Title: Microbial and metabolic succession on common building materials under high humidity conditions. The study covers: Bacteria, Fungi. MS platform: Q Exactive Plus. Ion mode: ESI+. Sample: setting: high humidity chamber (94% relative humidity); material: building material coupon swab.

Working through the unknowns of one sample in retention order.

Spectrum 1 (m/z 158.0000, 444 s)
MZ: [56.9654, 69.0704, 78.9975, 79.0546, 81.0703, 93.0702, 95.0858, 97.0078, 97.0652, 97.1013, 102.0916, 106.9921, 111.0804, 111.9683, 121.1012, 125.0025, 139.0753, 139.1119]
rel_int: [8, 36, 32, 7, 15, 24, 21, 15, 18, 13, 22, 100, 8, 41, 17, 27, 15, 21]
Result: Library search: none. No confident formula.

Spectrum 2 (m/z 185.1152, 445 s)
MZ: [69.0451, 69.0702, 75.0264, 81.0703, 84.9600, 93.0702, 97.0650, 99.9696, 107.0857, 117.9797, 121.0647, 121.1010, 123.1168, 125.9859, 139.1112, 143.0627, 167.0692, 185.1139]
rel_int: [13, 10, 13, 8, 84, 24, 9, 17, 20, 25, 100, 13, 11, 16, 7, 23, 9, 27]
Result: The ion is C10H17O3+. A better scan would help confirm this.

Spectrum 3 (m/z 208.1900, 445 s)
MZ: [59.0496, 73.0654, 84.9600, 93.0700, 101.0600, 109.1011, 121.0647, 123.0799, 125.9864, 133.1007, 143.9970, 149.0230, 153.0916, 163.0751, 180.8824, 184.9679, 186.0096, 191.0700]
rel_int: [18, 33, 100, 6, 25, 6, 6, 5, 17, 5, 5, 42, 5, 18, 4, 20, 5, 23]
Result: Ion formula probably C10H26NO3+. Much of the strong signal is not assigned to this ion.

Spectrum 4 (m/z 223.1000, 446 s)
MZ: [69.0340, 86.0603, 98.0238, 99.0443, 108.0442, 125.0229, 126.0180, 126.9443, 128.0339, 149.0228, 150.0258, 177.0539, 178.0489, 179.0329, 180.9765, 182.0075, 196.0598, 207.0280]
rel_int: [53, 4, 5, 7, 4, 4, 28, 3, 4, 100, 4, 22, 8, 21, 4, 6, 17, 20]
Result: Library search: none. No confident formula.

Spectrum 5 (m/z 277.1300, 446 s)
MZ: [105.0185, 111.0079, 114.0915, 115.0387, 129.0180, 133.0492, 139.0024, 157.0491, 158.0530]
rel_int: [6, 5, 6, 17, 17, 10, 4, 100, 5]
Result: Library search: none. No confident formula. Low-mass fragments fit 115.0387 C5H7O3+, 114.0915 C6H12NO+, 105.0185 C3H5O4+.

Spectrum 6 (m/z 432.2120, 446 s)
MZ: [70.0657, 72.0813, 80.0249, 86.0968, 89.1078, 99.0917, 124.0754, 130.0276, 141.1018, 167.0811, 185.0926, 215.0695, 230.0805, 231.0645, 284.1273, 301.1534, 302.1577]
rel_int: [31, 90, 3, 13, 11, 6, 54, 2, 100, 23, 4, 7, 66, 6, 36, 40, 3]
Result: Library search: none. Tentative formulas, best first: C22H30N3O6+ 0.38. Low-mass fragments fit 99.0917 C5H11N2+, 89.1078 C4H13N2+, 86.0968 C5H12N+, 72.0813 C4H10N+, 70.0657 C4H8N+.

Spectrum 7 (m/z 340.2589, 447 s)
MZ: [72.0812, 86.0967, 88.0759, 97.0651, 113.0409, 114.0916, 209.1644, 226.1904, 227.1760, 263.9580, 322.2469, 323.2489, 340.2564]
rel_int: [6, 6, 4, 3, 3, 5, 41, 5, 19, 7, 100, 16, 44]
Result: [M+H]+ of C18H33N3O3, probably O=C1CCCCCNC(=O)CCCCCNC(=O)CCCCCN1. Class: Lactams.
Structure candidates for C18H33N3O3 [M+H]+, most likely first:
- O=C1CCCCCNC(=O)CCCCCNC(=O)CCCCCN1, p=74%
- other, p=26%
Peak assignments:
- 72.0812 = C4H10N+
- 86.0967 = C5H12N+
- 88.0759 = C4H10NO+
- 114.0916 = C6H12NO+
- 209.1644 = C12H21N2O+
- 226.1904 = C12H24N3O+
- 227.1760 = C12H23N2O2+
- 322.2469 = C18H32N3O2+ (H2O lost)
- 340.2564 = C18H34N3O3+ precursor

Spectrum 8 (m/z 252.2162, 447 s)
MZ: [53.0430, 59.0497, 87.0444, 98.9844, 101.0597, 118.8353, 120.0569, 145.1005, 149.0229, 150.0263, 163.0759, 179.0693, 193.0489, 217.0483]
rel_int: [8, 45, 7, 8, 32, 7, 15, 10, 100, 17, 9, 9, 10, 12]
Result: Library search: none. No confident formula.
